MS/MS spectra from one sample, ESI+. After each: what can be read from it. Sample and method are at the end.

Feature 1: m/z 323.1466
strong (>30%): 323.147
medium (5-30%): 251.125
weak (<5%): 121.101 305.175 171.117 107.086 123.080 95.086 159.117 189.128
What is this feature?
Ion C15H24NaO6+, likely [M+Na]+ of C15H24O6; structure open. Observed at 9.2 min.

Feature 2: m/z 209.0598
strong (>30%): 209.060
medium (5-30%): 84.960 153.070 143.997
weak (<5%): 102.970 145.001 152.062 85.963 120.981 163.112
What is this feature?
Likely calcium adduct ion: CaC8H13N2O2+. Observed at 9.2 min.

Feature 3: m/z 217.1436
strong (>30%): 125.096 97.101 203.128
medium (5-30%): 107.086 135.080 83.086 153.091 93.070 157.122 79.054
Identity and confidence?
Main product ions: 203.128 C10H19O4+, 135.080 C9H11O+, 125.096 C8H13O+, 107.086 C8H11+, 97.101 C7H13+, 83.086 C6H11+. Likely Dimethyl azelate, COC(=O)CCCCCCCC(=O)OC (C11H20O4, [M+H]+). Likely class: Fatty Acyls. Observed at 9.2 min.
Candidates for C11H20O4 [M+H]+, with the chance of each: Dimethyl azelate, COC(=O)CCCCCCCC(=O)OC, p=0.71; 10-Methoxy-10-oxodecanoic acid, COC(=O)CCCCCCCCC(=O)O, p=0.04; none of these, p=0.25

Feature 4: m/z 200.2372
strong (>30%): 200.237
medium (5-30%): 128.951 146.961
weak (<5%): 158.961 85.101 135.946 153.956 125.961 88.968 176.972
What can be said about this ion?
Tentative composition C13H30N+. The call may need more than this one scan. Observed at 9.3 min.

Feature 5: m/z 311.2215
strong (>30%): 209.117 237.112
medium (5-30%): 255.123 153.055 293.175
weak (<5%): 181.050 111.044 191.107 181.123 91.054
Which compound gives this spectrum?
Tentative composition C18H31O4+. This ion alone may not settle the call. Observed at 9.3 min.

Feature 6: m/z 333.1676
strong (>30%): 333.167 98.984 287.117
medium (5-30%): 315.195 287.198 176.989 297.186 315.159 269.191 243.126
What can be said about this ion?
Tentative composition C17H26NaO5+. Observed at 9.3 min.

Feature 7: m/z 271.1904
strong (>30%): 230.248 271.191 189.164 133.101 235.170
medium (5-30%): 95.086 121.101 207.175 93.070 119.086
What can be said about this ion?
Precursor loses 2 H2O to 235.170, CH2O2 + H2O to 207.175. The ion is C15H27O4+. Likely class: Fatty Acyls. Observed at 9.4 min.

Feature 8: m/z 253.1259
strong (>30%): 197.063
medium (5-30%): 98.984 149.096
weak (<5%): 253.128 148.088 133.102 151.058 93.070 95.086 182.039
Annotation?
Precursor loses C4H8 to 197.063. Tentative formulas, best first: C14H21O2S+ 0.57. If C14H21O2S+: fragments: 197.063 C10H13O2S+, 149.096 C10H13O+. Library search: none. Observed at 9.4 min.

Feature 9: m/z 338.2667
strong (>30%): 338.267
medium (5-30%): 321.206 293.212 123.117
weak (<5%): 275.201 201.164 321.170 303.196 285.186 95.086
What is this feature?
The ion is C18H37NNaO3+. This ion alone may not settle the call. Observed at 9.4 min.

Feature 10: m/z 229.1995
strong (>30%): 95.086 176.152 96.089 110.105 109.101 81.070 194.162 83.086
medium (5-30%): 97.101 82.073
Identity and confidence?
Precursor loses H2O + NH3 to 194.162. The ion is C13H26NO2+. The selected precursor is its M+1 isotope peak. Observed at 9.4 min.

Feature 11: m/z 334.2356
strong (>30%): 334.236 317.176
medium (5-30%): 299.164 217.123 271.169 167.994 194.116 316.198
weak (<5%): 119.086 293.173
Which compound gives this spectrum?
The ion is C18H33NNaO3+. This ion alone may not settle the call. Observed at 9.4 min.

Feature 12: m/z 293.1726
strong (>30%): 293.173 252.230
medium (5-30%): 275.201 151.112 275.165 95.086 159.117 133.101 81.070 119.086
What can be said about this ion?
Ion C15H26NaO4+, likely [M+Na]+ of C15H26O4; structure open. This ion alone may not settle the call. Observed at 9.4 min.

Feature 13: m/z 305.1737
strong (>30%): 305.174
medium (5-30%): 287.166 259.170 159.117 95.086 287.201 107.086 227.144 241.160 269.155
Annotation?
The ion is C18H25O4+. Observed at 9.4 min.

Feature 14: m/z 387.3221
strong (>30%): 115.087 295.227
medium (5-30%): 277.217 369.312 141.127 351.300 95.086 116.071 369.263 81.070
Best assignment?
Precursor loses H2O to 369.312. [M+H]+ of C21H42N2O4; a weak lead is 3-hydroxyhexadecanoyl ornithine, CCCCCCCCCCCCCC(O)CC(=O)NC(CCCN)C(=O)O or something close to it. Likely class: Carboxylic acids and derivatives. Observed at 9.5 min.

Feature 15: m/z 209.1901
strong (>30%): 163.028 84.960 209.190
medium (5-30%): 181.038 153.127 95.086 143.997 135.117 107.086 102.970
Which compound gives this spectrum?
Precursor loses C4H8 to 153.127. The ion is C14H25O+. Much of the strong signal is not assigned to this ion. Observed at 9.5 min.

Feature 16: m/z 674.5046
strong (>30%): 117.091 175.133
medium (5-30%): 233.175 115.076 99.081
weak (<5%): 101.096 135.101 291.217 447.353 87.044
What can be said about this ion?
Likely PPG (11), CC(O)COC(C)COC(C)COC(C)COC(C)COC(C)COC(C)COC(C)COC(C)COC(C)COC(C)CO (C33H68O12, [M+NH4]+). Likely class: Organooxygen compounds. Observed at 9.5 min.
Candidates for C33H68O12 [M+NH4]+, with the chance of each: PPG (11), CC(O)COC(C)COC(C)COC(C)COC(C)COC(C)COC(C)COC(C)COC(C)COC(C)COC(C)CO, p=0.71; none of these, p=0.29

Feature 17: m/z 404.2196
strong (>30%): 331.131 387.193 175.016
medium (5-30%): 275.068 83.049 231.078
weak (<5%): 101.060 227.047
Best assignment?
Reads as metal adduct ion. Observed at 9.5 min.

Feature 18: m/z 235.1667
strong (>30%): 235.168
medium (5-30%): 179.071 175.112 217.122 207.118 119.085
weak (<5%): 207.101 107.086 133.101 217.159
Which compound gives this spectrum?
The ion is C13H24NaO2+. This ion alone may not settle the call. Observed at 9.6 min.

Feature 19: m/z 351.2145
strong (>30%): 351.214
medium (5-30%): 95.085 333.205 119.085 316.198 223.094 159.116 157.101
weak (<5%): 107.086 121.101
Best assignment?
Precursor loses H2O to 333.205. Tentative composition C18H32NaO5+. The call may need more than this one scan. Observed at 9.6 min.

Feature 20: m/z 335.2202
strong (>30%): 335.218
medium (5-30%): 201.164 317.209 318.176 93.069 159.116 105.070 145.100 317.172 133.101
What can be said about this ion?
Tentative composition C18H32NaO4+. A better scan would help confirm this. Observed at 9.6 min.

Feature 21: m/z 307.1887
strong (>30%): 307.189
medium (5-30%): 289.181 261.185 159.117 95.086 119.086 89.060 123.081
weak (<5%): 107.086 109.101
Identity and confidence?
Small ions: 159.117 C12H15+, 109.101 C8H13+, 107.086 C8H11+, 95.086 C7H11+, 89.060 C4H9O2+. Often a marker: 89.060 (polyethylene glycol unit); isomers are possible. Formula: undetermined. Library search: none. Observed at 9.6 min.

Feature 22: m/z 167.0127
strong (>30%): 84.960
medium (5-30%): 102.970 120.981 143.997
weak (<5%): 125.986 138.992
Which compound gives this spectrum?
Reads as inorganic or metal-containing ion. Observed at 9.6 min.

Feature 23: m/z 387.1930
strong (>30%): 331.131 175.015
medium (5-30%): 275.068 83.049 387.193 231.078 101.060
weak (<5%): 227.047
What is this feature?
Precursor loses C4H8 to 331.131. Tentative composition C21H27N2O5+. A better scan would help confirm this. Observed at 9.6 min.

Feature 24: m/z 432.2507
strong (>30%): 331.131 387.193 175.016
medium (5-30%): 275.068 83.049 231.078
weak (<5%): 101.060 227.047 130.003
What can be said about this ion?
Precursor loses C2H7N to 387.193. Small ions: 83.049 C5H7O+. Tentative formulas, best first: C21H39NO6P+ 0.32. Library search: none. Observed at 9.6 min.

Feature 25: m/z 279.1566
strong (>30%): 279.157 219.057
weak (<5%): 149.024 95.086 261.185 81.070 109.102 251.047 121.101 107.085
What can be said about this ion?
Assigned ions: 121.101 C9H13+, 109.102 C8H13+, 107.085 C8H11+, 95.086 C7H11+, 81.070 C6H9+. Tentative composition C14H24NaO4+. Observed at 9.6 min.

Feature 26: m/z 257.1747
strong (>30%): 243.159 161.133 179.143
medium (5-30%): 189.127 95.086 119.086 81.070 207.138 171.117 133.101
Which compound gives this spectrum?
Tentatively the lipid FA 13:2;O2 methyl ester (C14H24O4, [M+H]+). Observed at 9.6 min.

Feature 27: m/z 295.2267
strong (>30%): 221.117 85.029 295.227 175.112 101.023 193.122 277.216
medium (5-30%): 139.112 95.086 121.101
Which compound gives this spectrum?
Precursor loses H2O to 277.216. The ion is C18H31O3+. A better scan would help confirm this. Observed at 9.6 min.

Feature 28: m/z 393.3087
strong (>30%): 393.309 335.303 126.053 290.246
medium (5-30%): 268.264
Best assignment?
[M+Na]+ of C21H42N2O3; probably Myristamidopropyl betaine, CCCCCCCCCCCCCC(=O)NCCC[N+](C)(C)CC(=O)[O-] or a near isomer. Likely class: Carboxylic acids and derivatives. Observed at 9.7 min.
Candidates for C21H42N2O3 [M+Na]+, with the chance of each: Myristamidopropyl betaine, CCCCCCCCCCCCCC(=O)NCCC[N+](C)(C)CC(=O)[O-], p=0.74; none of these, p=0.26

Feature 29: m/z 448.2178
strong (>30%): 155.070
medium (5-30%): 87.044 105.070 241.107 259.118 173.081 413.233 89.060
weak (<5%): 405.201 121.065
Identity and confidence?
Tentatively CC1CC(=O)OC(C)CC(=O)OC(C)CC(=O)OC(C)CC(=O)OC(C)CC(=O)O1 (C20H30O10, [M+NH4]+). Observed at 9.7 min.
Candidates for C20H30O10 [M+NH4]+, with the chance of each: CC1CC(=O)OC(C)CC(=O)OC(C)CC(=O)OC(C)CC(=O)OC(C)CC(=O)O1, p=0.63; CCC1OC(=O)C(CC)OC(=O)C(CC)OC(=O)C(CC)OC(=O)C(CC)OC1=O, p=0.03; none of these, p=0.34

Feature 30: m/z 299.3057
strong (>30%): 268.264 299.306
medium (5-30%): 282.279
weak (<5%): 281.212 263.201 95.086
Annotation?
Precursor loses NH3 to 282.279, CH5N to 268.264. [M+H]+ of C18H38N2O; a weak lead is N-[3-(methylamino)propyl]tetradecanamide, CCCCCCCCCCCCCC(=O)NCCCNC or something close to it. Observed at 9.7 min.
Candidates for C18H38N2O [M+H]+, with the chance of each: N-[3-(methylamino)propyl]tetradecanamide, CCCCCCCCCCCCCC(=O)NCCCNC, p=0.65; none of these, p=0.35

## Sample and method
Source given for the study: environmental samples
Instrument: Q Exactive
Study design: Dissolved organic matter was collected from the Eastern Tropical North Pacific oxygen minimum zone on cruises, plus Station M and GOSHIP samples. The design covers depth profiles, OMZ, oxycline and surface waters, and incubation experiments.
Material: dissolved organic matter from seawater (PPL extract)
Extract: solid phase extraction (PPL), methanol
Method: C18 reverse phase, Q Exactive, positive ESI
Data set: Lab ETNP 2017 and 2018
Accession: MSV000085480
